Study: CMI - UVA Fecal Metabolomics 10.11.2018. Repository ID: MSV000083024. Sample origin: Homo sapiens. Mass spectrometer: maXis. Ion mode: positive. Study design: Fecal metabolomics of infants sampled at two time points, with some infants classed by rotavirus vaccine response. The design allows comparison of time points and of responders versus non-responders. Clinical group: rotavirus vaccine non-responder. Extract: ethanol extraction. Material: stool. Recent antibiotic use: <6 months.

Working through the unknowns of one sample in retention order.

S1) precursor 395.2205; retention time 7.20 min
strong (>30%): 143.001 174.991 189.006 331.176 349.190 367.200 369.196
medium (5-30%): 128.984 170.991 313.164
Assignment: Not annotated.

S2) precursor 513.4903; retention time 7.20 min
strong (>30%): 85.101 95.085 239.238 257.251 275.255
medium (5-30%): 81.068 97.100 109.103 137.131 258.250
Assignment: Ion formula probably C32H65O4+.

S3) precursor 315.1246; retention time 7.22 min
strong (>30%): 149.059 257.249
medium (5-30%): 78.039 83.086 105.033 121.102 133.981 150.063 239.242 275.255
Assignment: Ion formula probably C18H19O5+. Confidence 0.56.
Candidates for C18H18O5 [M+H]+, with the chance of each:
  Diethylene glycol dibenzoate, O=C(OCCOCCOC(=O)c1ccccc1)c1ccccc1 (45%)
  something else (55%)
Assigned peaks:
  83.086: C6H11+
  105.033: C7H5O+
  121.102: C9H13+ loss of C9H6O5
  149.059: C9H9O2+ loss of C9H10O3

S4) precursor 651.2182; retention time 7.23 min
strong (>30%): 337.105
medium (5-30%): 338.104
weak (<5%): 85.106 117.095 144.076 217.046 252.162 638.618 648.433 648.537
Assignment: Ion formula probably C36H36NaO10+. This scan alone may not settle the call. Confidence 0.84.
Assigned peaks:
  337.105: C18H18NaO5+

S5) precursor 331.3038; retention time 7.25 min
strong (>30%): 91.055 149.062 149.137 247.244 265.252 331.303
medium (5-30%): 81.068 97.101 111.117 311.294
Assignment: Fragments with one fitting formula: 111.117 C8H15+, 97.101 C7H13+, 91.055 C7H7+. Often a marker: 91.055 (benzyl or tropylium); isomers are possible.

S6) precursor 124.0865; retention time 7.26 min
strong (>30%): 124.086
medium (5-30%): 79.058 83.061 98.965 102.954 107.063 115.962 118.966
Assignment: Ion formula probably C6H10N3+. This scan alone may not settle the call.

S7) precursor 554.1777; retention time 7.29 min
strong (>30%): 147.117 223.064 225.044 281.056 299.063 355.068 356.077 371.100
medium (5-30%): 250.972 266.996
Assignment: Reads as siloxane background ion. This scan alone may not settle the call. Confidence 0.93.

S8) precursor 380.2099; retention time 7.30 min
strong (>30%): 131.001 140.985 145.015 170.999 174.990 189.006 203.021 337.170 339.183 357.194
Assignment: Reads as metal adduct ion. Confidence 0.65.

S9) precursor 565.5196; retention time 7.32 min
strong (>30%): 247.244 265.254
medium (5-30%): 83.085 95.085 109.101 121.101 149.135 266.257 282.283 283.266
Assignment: Composition C36H69O4+; not identified further. This scan alone may not settle the call.

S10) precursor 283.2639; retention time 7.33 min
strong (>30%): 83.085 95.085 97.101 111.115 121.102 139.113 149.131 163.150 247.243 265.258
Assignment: Composition C18H35O2+; not identified further. This scan alone may not settle the call. Confidence 0.98.
Assigned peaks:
  83.085: C6H11+
  95.085: C7H11+ loss of C11H24O2
  97.101: C7H13+ loss of C11H22O2
  121.102: C9H13+ loss of C9H22O2
  139.113: C9H15O+ loss of C9H20O
  247.243: C18H31+ loss of 2 H2O

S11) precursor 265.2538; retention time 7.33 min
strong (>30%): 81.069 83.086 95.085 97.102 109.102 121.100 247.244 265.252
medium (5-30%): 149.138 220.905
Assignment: Composition C18H33O+; not identified further. This scan alone may not settle the call.

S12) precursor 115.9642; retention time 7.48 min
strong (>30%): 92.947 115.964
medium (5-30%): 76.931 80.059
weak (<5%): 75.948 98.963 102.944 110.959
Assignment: Reads as inorganic or metal-containing ion. Confidence 0.80.

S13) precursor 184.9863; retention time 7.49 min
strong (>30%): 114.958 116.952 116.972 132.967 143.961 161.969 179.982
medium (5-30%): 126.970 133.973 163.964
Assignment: Reads as inorganic or metal-containing ion. This scan alone may not settle the call. Confidence 0.77.

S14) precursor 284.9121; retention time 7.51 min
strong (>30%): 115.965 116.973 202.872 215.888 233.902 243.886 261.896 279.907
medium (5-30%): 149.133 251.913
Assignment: Reads as inorganic or metal-containing ion. Confidence 0.65.

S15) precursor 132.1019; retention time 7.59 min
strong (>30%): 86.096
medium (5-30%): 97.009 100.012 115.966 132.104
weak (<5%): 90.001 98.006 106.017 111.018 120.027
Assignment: Tentatively Leucine, CC(C)CC(N)C(=O)O or a related isomer (C6H13NO2, [M+H]+). Class: Carboxylic acids and derivatives. Confidence 0.52.
Candidates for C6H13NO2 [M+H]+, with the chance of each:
  Leucine, CC(C)CC(N)C(=O)O (52%)
  Isoleucine, CCC(C)C(N)C(=O)O (7%)
  something else (41%)
Assigned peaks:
  86.096: C5H12N+ loss of CH2O2
  132.104: C6H14NO2+ precursor
